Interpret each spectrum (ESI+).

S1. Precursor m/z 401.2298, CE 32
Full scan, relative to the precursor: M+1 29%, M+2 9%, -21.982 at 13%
369.131 1
370.131 1
383.220 3 [C22H32NaO4+ (loss of H2O)]
401.230 100 [C22H34NaO5+ (precursor)]
Best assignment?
Ion formula probably C22H34NaO5+. Confidence 0.82. Retention 12.9 min.

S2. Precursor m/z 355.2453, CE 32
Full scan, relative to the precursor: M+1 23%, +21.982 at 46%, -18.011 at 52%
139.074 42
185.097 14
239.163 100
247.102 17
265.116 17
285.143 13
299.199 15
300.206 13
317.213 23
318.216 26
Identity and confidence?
No confident formula. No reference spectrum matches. Retention 13.0 min.

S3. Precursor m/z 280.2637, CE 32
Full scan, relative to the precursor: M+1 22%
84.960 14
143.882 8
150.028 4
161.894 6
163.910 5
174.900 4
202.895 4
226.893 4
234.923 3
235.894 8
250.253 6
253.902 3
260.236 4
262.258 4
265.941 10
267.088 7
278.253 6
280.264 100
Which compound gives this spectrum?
The ion is C18H34NO+. This scan alone may not settle the call. Retention 13.1 min.

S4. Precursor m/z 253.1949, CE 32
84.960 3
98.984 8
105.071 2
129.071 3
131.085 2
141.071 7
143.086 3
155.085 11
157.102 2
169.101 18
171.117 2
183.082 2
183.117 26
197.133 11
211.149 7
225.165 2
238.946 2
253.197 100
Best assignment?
Mass differences fit C4H8 to 197.133. Formula candidates: C19H25+ (score 0.90, explains 56%). Assuming C19H25+: main product ions: 211.149 C16H19+, 197.133 C15H17+, 183.117 C14H15+, 171.117 C13H15+, 169.101 C13H13+, 157.102 C12H13+, 155.085 C12H11+, 143.086 C11H11+, 141.071 C11H9+, 131.085 C10H11+, 129.071 C10H9+, 105.071 C8H9+. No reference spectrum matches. The spectrum may be mixed. Retention 12.9 min.

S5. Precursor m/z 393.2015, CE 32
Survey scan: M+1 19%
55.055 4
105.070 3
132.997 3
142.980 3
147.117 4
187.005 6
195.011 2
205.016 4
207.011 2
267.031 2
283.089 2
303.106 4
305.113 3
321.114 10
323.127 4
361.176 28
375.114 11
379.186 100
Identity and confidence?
Mass differences fit CH4O to 361.176. Formula candidates: C20H29N2O6+ (score 0.19, explains 50%). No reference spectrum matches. Retention 12.9 min.

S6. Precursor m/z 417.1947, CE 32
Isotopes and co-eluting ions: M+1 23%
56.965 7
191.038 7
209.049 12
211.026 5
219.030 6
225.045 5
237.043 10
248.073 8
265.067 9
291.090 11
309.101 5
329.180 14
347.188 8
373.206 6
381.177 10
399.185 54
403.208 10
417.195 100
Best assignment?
Probably not a sample metabolite as such: calcium adduct ion, CaC14H37N2O7S+. Confidence 0.50. Retention 12.9 min.

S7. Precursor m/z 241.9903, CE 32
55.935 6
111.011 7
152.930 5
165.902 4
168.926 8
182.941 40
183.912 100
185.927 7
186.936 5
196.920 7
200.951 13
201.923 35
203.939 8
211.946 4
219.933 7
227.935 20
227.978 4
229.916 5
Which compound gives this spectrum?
Likely inorganic or metal-containing ion. Confidence 0.80. The spectrum may be mixed. Retention 13.1 min.

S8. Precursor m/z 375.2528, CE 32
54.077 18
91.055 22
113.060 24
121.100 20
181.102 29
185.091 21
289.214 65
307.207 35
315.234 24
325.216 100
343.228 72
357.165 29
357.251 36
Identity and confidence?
Ion formula probably C23H35O4+. The spectrum may be mixed. Retention 13.0 min.

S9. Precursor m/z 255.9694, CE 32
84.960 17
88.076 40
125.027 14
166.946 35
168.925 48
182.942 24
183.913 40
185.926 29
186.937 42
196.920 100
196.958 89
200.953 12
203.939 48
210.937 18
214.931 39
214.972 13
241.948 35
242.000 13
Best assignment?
Likely inorganic or metal-containing ion. Confidence 0.80. The spectrum may be mixed. Retention 12.9 min.

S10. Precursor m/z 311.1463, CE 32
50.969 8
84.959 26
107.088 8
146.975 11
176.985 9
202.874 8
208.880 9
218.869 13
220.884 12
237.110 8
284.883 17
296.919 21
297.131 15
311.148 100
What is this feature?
Ion formula probably C14H24NaO6+. This scan alone may not settle the call. The spectrum may be mixed. Retention 12.9 min.

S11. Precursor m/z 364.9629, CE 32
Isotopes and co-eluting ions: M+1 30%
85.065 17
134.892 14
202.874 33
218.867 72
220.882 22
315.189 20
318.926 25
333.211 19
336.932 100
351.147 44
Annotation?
Likely inorganic or metal-containing ion. Confidence 0.80. Retention 12.9 min.

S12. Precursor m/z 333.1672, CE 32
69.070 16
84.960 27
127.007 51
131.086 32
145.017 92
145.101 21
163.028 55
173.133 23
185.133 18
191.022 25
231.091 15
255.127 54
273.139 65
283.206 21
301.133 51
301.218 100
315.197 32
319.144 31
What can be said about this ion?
By mass alone: 173.133 C13H17+, 131.086 C10H11+, 69.070 C5H9+. No confident formula. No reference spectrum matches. The spectrum may be mixed. Retention 13.0 min.

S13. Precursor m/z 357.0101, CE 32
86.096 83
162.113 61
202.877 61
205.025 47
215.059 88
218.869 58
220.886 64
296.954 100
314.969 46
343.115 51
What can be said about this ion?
Likely inorganic or metal-containing ion. This scan alone may not settle the call. Confidence 0.78. The spectrum may be mixed. Retention 13.1 min.

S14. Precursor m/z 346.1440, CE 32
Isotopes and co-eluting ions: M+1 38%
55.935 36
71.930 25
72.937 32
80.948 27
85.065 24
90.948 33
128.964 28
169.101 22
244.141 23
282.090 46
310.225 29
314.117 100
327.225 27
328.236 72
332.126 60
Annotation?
Mass differences fit CH4O to 314.117. By mass alone: 169.101 C13H13+, 85.065 C5H9O+. No confident formula. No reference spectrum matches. Retention 13.1 min.

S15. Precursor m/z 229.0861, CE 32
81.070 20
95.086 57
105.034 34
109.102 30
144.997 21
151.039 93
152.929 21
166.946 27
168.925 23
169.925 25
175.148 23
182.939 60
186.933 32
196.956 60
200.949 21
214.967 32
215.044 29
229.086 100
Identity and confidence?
Mass differences fit C6H6 to 151.039. By mass alone: 81.070 C6H9+. No confident formula. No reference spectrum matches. The spectrum may be mixed. Retention 13.1 min.

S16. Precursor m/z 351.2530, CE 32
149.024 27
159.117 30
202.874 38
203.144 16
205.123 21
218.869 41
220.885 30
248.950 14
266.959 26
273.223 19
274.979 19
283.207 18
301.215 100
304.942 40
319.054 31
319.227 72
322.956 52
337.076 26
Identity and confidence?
The ion is C21H35O4+. This scan alone may not settle the call. The spectrum may be mixed. Retention 13.1 min.

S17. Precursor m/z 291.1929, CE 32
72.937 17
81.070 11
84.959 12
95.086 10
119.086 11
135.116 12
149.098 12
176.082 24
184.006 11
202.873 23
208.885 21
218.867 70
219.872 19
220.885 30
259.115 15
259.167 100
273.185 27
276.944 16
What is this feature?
Likely inorganic or metal-containing ion. This scan alone may not settle the call. Confidence 0.78. The spectrum may be mixed. Retention 13.0 min.

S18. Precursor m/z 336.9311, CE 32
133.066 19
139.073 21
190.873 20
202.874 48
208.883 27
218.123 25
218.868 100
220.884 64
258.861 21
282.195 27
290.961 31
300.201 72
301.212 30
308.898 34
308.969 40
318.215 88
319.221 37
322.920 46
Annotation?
Likely inorganic or metal-containing ion. Confidence 0.80. The spectrum may be mixed. Retention 12.9 min.

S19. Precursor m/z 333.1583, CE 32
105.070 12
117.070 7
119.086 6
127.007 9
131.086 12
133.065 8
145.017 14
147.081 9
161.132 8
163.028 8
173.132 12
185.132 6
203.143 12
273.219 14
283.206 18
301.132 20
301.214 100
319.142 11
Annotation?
By mass alone: 173.132 C13H17+, 131.086 C10H11+, 119.086 C9H11+, 117.070 C9H9+, 105.070 C8H9+. No confident formula. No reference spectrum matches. The spectrum may be mixed. Retention 13.1 min.

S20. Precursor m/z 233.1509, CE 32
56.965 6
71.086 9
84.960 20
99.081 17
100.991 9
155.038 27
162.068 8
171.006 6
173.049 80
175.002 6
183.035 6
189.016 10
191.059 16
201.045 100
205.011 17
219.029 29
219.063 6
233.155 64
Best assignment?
By mass alone: 99.081 C6H11O+, 71.086 C5H11+. No confident formula. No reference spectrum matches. The spectrum may be mixed. Retention 13.0 min.

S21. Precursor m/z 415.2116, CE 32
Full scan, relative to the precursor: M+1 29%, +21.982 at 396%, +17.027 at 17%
91.055 3
119.086 100 [C9H11+]
381.189 3
383.183 3
401.151 7
Which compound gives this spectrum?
[M+H-H2O]+ of C24H32O7; best candidate, uncertain: Schizandrin, COc1cc2c(c(OC)c1OC)-c1c(cc(OC)c(OC)c1OC)CC(C)(O)C(C)C2. Confidence 0.52. Retention 13.1 min.
Chance of each structure: Schizandrin, COc1cc2c(c(OC)c1OC)-c1c(cc(OC)c(OC)c1OC)CC(C)(O)C(C)C2 as [M+H-H2O]+ 0.52; CCc1ccc(C2OC3COC(c4ccc(CC)cc4)OC3C(C(O)CO)O2)cc1 as [M+H]+ 0.04; not listed 0.44

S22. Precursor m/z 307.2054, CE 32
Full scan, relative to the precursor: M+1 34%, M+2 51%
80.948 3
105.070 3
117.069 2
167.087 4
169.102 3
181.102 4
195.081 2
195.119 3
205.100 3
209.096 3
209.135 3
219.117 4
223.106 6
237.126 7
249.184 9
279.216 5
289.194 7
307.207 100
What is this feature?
The ion is C22H27O+. Another ion of the same compound would help confirm this. Retention 13.0 min.

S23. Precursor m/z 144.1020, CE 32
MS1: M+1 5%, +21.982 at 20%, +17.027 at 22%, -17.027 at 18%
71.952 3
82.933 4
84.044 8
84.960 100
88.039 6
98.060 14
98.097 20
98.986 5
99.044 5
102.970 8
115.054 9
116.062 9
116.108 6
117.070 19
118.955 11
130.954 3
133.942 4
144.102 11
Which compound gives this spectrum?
The ion is C7H14NO2+. Some main peaks are unassigned, so the spectrum may be mixed. Retention 12.9 min.

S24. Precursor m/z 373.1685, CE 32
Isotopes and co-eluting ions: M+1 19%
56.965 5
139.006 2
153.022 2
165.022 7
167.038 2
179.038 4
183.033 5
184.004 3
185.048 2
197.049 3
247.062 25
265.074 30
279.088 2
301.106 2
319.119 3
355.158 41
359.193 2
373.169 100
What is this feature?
Probably not a sample metabolite as such: calcium adduct ion, CaC17H32NO3Cl+. Confidence 0.68. Retention 12.9 min.

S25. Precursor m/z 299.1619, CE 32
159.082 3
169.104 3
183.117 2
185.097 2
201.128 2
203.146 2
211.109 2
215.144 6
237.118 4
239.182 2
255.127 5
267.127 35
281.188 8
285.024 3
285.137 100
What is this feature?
Ion formula probably C12H28O6P+. The call may need more than this one scan. Some main peaks are unassigned, so the spectrum may be mixed. The spectrum may be mixed. Retention 13.1 min.

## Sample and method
Instrument: Thermo Q Exactive HF-X Orbitrap
Run type: pooled QC
Sample: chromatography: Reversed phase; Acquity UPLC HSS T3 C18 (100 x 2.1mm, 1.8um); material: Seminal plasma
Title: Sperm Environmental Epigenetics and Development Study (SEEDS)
